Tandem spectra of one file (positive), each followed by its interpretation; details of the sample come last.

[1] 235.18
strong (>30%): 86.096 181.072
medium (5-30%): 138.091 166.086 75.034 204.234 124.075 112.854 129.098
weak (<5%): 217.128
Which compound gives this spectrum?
No formula scored well. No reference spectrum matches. Elutes at 235 s.

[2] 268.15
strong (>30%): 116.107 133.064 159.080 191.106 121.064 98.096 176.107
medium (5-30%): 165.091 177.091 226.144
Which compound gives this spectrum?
No formula scored well. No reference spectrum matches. Elutes at 293 s.

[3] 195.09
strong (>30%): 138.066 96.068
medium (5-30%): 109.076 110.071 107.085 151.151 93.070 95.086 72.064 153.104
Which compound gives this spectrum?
No formula scored well. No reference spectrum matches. Elutes at 475 s.

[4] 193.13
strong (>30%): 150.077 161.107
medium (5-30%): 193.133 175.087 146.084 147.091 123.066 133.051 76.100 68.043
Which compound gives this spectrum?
No formula scored well. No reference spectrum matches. Elutes at 154 s.

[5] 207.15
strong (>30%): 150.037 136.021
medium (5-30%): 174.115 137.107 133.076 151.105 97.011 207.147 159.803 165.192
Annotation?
No formula scored well. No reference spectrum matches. Elutes at 194 s.

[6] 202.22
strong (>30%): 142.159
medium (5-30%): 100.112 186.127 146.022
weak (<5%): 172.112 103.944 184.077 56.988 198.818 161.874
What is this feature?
No formula scored well. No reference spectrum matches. Elutes at 330 s.

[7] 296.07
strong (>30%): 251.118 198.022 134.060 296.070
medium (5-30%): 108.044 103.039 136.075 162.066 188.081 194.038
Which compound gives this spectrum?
No formula scored well. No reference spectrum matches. Elutes at 325 s.

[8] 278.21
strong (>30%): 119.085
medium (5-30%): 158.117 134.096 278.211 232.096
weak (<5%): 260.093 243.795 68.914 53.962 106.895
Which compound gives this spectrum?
No formula scored well. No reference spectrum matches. Elutes at 287 s.

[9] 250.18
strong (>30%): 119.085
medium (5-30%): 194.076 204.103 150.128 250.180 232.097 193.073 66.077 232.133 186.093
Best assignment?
No formula scored well. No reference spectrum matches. Elutes at 265 s.

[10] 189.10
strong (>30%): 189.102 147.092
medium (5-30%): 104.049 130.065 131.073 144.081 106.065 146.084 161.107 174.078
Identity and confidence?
No formula scored well. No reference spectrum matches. Elutes at 267 s.

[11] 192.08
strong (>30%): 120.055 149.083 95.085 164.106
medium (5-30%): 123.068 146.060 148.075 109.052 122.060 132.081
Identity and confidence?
No formula scored well. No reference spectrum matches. Elutes at 285 s.

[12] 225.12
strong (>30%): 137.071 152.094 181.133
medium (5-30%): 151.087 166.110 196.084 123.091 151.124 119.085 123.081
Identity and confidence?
No formula scored well. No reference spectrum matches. Elutes at 336 s.

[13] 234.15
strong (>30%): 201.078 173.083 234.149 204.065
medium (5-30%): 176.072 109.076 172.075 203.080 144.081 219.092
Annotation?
No formula scored well. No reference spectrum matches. Elutes at 242 s.

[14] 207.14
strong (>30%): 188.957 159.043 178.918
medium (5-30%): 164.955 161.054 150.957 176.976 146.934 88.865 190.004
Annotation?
No formula scored well. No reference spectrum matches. Elutes at 490 s.

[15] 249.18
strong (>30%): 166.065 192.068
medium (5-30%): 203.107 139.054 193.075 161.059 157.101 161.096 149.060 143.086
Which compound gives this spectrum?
No formula scored well. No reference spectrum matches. Elutes at 408 s.

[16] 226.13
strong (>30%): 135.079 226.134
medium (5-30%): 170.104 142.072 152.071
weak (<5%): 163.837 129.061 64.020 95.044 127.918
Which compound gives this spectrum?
No formula scored well. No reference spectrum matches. Elutes at 264 s.

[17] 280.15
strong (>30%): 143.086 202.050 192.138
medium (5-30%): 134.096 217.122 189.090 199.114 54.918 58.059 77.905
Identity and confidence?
No formula scored well. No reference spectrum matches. Elutes at 587 s.

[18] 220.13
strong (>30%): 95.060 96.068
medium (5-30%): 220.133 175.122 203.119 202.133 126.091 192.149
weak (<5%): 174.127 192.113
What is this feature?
No formula scored well. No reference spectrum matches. Elutes at 197 s.

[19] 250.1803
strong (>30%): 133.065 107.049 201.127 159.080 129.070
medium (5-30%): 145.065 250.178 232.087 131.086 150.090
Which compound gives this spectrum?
No formula scored well. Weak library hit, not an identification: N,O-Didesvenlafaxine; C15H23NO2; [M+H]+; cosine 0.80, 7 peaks. Elutes at 279 s.

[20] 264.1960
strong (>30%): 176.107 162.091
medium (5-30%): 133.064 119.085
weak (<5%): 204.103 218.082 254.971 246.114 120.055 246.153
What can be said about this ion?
No formula scored well. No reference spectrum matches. Elutes at 298 s.

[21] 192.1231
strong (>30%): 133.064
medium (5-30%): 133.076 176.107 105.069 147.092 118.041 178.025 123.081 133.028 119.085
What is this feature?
No formula scored well. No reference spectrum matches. Elutes at 289 s.

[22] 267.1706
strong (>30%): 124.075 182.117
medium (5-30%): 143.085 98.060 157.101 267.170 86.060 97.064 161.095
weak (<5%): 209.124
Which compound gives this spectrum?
No formula scored well. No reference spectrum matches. Elutes at 208 s.

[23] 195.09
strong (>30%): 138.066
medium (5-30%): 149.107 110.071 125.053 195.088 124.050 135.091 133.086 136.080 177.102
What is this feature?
No formula scored well. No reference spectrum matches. Elutes at 172 s.

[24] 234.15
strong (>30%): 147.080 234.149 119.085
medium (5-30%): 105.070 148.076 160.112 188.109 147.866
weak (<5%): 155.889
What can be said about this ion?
No formula scored well. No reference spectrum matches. Elutes at 147 s.

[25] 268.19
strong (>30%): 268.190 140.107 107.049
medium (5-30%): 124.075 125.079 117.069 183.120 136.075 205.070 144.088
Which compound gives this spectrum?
No formula scored well. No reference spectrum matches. Elutes at 209 s.

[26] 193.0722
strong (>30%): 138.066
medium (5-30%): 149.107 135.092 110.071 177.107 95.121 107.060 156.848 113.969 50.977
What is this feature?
No formula scored well. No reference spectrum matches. Elutes at 187 s.

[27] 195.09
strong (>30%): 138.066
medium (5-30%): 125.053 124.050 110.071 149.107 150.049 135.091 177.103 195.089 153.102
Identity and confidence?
No formula scored well. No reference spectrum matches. Elutes at 111 s.

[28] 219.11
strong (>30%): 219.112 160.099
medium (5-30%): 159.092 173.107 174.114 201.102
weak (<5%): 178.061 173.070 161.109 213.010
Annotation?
No formula scored well. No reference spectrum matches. Elutes at 244 s.

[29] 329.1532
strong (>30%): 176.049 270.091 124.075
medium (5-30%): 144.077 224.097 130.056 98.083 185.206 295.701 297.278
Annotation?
No formula scored well. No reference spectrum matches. Elutes at 160 s.

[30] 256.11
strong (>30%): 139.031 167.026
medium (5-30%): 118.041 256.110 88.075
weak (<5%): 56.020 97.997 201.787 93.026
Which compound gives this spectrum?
No formula scored well. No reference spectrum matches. Elutes at 139 s.

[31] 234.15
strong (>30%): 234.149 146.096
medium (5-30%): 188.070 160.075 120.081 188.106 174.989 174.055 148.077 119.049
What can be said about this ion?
No formula scored well. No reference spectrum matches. Elutes at 262 s.

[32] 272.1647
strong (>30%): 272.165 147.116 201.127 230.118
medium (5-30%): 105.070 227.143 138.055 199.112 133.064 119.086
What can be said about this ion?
No formula scored well. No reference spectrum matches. Elutes at 492 s.

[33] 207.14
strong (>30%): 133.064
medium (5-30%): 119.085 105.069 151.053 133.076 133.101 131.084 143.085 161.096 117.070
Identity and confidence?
No formula scored well. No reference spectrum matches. Elutes at 505 s.

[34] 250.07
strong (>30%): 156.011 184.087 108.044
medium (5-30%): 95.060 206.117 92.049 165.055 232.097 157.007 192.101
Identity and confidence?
No formula scored well. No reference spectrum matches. Elutes at 184 s.

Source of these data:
MS platform: LTQ Orbitrap XL
Preparation in this study: LC-HRMS/MS on LTQ Orbitrap XL, positive electrospray ionization mode.
Study design: Non-target screening of polar organic contaminants in Swiss wastewater effluent using high resolution MS/MS.
This injection: method: positive mode, LTQ Orbitrap XL; material: wastewater effluent
Project: Characterising Swiss Wastewater with HR-MS/MS 2014
Keywords: Wastewater effluent
Accession: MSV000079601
